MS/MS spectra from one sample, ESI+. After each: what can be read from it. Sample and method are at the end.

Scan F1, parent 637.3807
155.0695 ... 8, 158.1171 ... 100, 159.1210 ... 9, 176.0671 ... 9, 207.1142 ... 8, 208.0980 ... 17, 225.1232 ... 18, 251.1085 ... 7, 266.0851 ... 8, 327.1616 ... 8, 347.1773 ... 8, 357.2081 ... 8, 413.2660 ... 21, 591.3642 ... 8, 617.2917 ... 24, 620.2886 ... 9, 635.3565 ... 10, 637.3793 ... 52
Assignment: No confident formula. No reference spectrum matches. Eluted at 3.3 min.

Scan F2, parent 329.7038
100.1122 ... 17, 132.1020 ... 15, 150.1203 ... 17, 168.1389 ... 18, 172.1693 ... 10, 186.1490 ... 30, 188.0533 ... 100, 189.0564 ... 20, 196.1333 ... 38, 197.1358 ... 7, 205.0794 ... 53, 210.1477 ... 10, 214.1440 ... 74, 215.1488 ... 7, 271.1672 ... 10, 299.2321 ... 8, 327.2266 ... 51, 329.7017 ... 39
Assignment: By mass alone: 100.1122 C6H14N+. No confident formula. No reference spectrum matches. Eluted at 3.4 min.

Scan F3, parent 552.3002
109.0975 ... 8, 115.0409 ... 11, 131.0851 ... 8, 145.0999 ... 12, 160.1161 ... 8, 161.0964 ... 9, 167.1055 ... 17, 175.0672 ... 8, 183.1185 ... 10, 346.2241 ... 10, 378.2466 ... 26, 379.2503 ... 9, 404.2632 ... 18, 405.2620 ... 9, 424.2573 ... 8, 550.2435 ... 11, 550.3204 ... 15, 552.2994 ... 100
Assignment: By mass alone: 131.0851 C10H11+. No confident formula. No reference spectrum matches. Eluted at 3.4 min.

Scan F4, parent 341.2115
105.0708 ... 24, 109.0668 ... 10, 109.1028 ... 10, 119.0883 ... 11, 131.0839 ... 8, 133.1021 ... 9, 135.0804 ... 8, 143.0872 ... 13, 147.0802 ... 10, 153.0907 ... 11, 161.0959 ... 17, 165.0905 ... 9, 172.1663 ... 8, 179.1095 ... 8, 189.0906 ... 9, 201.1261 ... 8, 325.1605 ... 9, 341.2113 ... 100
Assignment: By mass alone: 133.1021 C10H13+, 105.0708 C8H9+. No confident formula. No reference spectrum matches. Eluted at 3.4 min.

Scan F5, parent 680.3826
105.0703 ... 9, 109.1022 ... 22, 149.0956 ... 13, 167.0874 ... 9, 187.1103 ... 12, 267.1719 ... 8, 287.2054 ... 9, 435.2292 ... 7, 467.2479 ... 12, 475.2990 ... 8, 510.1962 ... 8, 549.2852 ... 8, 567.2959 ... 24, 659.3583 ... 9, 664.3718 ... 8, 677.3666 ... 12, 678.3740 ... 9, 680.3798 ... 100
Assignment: By mass alone: 109.1022 C8H13+, 105.0703 C8H9+. No confident formula. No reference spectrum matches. Eluted at 3.4 min.

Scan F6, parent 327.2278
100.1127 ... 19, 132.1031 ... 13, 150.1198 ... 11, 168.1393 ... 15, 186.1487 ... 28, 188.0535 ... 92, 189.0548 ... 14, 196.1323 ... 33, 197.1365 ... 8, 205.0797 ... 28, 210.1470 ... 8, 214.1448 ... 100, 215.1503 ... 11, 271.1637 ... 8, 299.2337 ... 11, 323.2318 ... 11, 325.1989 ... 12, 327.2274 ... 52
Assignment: Losses from the precursor: CO to 299.2337. By mass alone: 168.1393 C10H18NO+, 100.1127 C6H14N+. No confident formula. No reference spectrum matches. Eluted at 3.4 min.

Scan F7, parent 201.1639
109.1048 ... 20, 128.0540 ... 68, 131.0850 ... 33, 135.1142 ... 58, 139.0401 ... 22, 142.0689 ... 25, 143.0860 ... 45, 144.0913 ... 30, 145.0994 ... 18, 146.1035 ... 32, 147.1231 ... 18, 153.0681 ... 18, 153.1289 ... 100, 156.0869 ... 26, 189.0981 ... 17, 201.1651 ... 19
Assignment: Best ion formula, uncertain: C15H21+. Possibly formed in the source. Some main peaks are unassigned, so the spectrum may be mixed. Eluted at 3.4 min.

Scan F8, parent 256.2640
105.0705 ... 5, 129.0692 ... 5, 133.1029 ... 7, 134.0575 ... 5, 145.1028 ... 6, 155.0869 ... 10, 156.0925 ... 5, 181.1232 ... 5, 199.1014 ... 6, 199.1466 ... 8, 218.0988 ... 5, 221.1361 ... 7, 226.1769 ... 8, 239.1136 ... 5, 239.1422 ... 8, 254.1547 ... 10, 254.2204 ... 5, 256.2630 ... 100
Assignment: Best ion formula, uncertain: C16H34NO+. Another ion of the same compound would help confirm this. Eluted at 3.5 min.

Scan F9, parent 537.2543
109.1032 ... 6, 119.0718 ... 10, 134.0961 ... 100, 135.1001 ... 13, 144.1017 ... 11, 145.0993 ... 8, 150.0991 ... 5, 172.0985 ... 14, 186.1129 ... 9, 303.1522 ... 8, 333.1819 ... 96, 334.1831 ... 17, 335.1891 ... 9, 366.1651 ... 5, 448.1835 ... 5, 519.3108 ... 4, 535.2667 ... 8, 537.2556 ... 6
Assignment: Ion C29H37N4O4S+, likely [M+H]+ of C29H36N4O4S; structure open. Eluted at 3.6 min.
Possible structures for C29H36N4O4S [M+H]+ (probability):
  CC(O)C(=O)NC(C(=O)N(C)C(Cc1ccccc1)C(=O)NC(Cc1ccccc1)c1nccs1)C(C)C (in silico) 8%
  COCC(=O)NC(C(=O)N(C)C(Cc1ccccc1)C(=O)NC(Cc1ccccc1)c1nccs1)C(C)C (in silico) 4%
  not listed 88%
Annotated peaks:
  537.2556: precursor
  448.1835: C29H26N3S+ (loss of H11NO4)
  303.1522: C17H23N2OS+
  186.1129: C9H16NO3+
  172.0985: C11H12N2+•
  144.1017: C7H14NO2+
  134.0961: C9H12N+

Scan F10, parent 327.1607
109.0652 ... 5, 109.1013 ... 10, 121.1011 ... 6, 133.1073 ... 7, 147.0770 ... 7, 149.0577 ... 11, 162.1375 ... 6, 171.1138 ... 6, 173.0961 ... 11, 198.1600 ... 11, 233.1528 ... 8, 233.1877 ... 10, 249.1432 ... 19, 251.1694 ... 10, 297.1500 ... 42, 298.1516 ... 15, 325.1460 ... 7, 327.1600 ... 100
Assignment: Best ion formula, uncertain: C20H23O4+. A better scan would help confirm this. Eluted at 3.7 min.

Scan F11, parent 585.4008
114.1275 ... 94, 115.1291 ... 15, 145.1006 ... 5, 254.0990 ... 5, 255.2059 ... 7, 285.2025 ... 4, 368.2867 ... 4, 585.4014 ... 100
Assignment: By mass alone: 145.1006 C11H13+, 114.1275 C7H16N+. No confident formula. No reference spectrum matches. Eluted at 3.7 min.

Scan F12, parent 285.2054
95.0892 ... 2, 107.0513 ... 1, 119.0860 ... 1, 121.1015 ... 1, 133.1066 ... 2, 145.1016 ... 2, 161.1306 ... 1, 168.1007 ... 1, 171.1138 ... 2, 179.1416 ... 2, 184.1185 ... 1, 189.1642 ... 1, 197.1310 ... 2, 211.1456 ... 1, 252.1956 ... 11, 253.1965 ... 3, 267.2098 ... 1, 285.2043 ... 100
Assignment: Best ion formula, uncertain: C16H29O4+. The call may need more than this one scan. Eluted at 3.7 min.

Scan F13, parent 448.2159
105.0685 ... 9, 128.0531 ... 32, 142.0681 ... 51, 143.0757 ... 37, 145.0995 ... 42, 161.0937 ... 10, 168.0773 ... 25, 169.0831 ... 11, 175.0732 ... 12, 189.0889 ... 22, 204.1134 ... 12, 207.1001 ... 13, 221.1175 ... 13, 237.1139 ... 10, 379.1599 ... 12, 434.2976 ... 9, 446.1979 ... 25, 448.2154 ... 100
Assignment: No confident formula. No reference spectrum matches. Eluted at 3.8 min.

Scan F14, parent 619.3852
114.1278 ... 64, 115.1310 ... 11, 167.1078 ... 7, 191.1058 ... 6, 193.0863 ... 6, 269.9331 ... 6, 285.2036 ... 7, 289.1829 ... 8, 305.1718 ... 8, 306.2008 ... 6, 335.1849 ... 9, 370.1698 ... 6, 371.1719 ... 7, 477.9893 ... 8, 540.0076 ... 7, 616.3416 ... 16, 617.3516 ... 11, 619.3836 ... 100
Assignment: By mass alone: 114.1278 C7H16N+. No confident formula. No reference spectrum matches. Eluted at 3.8 min.

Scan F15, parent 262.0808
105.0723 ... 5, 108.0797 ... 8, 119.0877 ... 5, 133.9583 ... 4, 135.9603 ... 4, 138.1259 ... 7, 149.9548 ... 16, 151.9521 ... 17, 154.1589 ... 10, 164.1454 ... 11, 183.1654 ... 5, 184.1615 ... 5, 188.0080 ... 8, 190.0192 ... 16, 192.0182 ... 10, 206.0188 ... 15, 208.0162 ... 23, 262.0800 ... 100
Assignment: Losses from the precursor: C4H8 to 206.0188. No confident formula. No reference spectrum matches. Eluted at 3.8 min.

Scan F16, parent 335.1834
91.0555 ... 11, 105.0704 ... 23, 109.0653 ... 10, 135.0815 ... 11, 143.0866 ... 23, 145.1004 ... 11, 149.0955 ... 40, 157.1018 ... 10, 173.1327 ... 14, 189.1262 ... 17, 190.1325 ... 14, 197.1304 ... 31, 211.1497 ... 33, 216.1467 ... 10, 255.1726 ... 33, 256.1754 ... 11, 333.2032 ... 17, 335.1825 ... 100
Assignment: Best ion formula, uncertain: C17H28NaO5+. The call may need more than this one scan. Eluted at 3.8 min.
Annotated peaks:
  335.1825: precursor
  255.1726: C16H24NaO+ (loss of CH4O4)
  173.1327: C13H17+ (loss of C4H11NaO5)
  157.1018: C12H13+ (loss of C5H15NaO5)
  149.0955: C10H13O+ (loss of C7H15NaO4)
  145.1004: C11H13+ (loss of C6H15NaO5)
  109.0653: C7H9O+
  105.0704: C8H9+

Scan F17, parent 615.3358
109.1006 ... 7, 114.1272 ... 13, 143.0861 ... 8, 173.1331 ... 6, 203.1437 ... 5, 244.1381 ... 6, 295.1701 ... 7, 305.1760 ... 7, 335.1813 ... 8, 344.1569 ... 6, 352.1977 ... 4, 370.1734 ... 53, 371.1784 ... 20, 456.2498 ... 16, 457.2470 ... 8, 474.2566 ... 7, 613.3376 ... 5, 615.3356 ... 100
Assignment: By mass alone: 173.1331 C13H17+, 143.0861 C11H11+, 114.1272 C7H16N+, 109.1006 C8H13+. No confident formula. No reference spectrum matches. Eluted at 3.8 min.

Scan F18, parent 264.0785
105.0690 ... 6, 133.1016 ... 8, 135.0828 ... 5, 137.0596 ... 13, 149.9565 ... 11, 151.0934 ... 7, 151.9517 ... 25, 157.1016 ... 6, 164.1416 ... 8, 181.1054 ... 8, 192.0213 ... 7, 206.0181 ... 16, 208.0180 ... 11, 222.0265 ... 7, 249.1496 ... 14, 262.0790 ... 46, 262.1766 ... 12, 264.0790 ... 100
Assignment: By mass alone: 157.1016 C12H13+, 133.1016 C10H13+. No confident formula. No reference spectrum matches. Eluted at 3.8 min.

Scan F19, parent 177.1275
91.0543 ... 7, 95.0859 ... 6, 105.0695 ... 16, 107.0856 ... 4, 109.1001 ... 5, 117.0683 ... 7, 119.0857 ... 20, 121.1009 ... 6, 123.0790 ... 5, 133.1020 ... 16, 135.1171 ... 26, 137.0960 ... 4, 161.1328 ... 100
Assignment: Ion formula C12H17O+; adduct and structure open. Eluted at 3.8 min.

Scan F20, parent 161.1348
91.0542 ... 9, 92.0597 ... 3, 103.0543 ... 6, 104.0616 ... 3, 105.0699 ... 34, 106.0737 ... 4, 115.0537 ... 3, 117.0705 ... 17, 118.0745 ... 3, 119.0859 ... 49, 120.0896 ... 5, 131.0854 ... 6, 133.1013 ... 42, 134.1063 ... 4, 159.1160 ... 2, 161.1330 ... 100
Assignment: By mass alone: 119.0859 C9H11+, 117.0705 C9H9+. No confident formula. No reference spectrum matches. Eluted at 3.9 min.

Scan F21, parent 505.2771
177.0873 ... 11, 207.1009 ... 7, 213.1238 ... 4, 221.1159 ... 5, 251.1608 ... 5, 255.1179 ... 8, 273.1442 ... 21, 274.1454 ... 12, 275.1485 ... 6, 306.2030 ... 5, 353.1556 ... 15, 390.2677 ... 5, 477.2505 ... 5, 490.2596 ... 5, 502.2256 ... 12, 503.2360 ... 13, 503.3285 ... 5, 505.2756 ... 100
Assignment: Best ion formula, uncertain: C26H42NaO8+. Eluted at 4.0 min.
Annotated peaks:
  505.2756: precursor
  353.1556: C16H26NaO7+ (loss of C10H16O)
  273.1442: C15H22NaO3+
  255.1179: C20H15+
  251.1608: C13H24NaO3+
  213.1238: C13H18NaO+
  207.1009: C12H15O3+
  177.0873: C9H14NaO2+

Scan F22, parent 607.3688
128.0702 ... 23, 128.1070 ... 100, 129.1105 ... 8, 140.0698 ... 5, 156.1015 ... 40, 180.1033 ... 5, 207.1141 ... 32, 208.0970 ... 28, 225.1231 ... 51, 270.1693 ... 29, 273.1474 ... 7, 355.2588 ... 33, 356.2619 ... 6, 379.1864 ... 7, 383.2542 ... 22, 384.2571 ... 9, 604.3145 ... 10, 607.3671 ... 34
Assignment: Ion C31H51N4O8+, likely [M+H]+ of C31H50N4O8; structure open. Eluted at 4.0 min.
Annotated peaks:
  607.3671: precursor
  383.2542: C20H35N2O5+
  379.1864: C19H27N2O6+
  355.2588: C19H35N2O4+
  273.1474: C17H21O3+
  270.1693: C14H24NO4+
  225.1231: C11H17N2O3+
  208.0970: C11H14NO3+
  207.1141: C11H15N2O2+
  156.1015: C8H14NO2+
  140.0698: C7H10NO2+
  128.1070: C7H14NO+
  128.0702: C6H10NO2+

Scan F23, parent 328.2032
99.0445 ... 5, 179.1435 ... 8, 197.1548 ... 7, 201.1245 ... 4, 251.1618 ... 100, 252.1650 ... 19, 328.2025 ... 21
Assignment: Formula candidates: C19H26N3O2+ (score 0.44, explains 57%). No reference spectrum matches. Eluted at 4.0 min.

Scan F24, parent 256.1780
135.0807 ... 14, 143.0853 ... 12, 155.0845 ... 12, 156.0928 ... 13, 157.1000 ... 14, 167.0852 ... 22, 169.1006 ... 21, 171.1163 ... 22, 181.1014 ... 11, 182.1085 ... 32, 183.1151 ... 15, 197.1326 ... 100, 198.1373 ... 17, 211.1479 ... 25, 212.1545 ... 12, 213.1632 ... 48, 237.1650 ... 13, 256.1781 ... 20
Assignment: No confident formula. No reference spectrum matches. Eluted at 4.1 min.

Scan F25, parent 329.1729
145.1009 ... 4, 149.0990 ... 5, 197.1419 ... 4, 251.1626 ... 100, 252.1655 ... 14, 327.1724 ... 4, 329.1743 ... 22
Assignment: Best ion formula, uncertain: C18H26NaO4+. A better scan would help confirm this. Eluted at 4.1 min.

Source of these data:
Organism: Cyanobacteria
Mass spectrometer: maXis
Title: Cyanobacteria Plate 32 33 34
MassIVE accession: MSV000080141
